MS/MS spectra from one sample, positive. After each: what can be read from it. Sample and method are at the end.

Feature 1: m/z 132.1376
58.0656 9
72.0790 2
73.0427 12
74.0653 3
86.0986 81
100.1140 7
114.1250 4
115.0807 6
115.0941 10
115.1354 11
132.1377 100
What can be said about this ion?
Ion formula probably C7H18NO+. This spectrum alone may not be enough to confirm it. tR 6.7 min.

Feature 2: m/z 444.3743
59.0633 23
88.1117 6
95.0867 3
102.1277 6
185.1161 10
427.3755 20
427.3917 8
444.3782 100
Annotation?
By mass alone: 102.1277 C6H16N+, 88.1117 C5H14N+. tR 2.6 min.

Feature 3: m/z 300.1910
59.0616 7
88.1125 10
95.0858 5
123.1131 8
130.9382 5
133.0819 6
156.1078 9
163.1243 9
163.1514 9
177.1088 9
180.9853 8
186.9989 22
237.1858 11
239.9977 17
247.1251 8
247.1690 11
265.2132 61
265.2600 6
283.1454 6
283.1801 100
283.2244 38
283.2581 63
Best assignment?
By mass alone: 95.0858 C7H11+, 88.1125 C5H14N+. tR 5.1 min.

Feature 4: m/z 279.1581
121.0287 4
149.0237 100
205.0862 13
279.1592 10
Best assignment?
Ion C16H23O4+, likely [M+H]+ of C16H22O4; structure open. Class: Benzene and substituted derivatives. tR 6.6 min.
Possible structures for C16H22O4 [M+H]+ (probability): Dibutyl phthalate, CCCCOC(=O)c1ccccc1C(=O)OCCCC 0.38; Diisobutyl phthalate, CC(C)COC(=O)c1ccccc1C(=O)OCC(C)C 0.08; Octyl hydrogen phthalate, CCCCCCCCOC(=O)c1ccccc1C(=O)O 0.05; 1-O-ethyl 2-O-(2-ethylbutyl) benzene-1,2-dicarboxylate, CCOC(=O)c1ccccc1C(=O)OCC(CC)CC (in silico) 0.03; something else 0.46

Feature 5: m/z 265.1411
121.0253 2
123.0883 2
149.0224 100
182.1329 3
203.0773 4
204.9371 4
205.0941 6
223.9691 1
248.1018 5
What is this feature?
Tentatively CCCCOC(=O)c1ccccc1C(=O)OCCC or a related isomer (C15H20O4, [M+H]+). Class: Benzene and substituted derivatives. tR 2.8 min.
Possible structures for C15H20O4 [M+H]+ (probability): CCCCOC(=O)c1ccccc1C(=O)OCCC 0.25; something else 0.75

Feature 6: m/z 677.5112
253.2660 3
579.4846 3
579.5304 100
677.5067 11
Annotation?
Ion formula probably C37H74O8P+. Another ion of the same compound would help confirm this. tR 6.8 min.

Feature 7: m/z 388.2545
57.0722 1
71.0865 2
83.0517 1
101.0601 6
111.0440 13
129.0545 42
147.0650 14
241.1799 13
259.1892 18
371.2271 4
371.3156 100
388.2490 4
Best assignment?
Ion formula probably C16H38NO9+. tR 3.9 min.

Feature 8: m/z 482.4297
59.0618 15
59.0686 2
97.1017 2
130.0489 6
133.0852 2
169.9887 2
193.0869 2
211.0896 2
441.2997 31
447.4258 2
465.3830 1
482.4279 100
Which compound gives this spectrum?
By mass alone: 130.0489 C5H8NO3+, 97.1017 C7H13+. tR 5.7 min.

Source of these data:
Organism: Mus musculus
Material: lipid standards
Run type: standard
Strain: C57BL/6
Data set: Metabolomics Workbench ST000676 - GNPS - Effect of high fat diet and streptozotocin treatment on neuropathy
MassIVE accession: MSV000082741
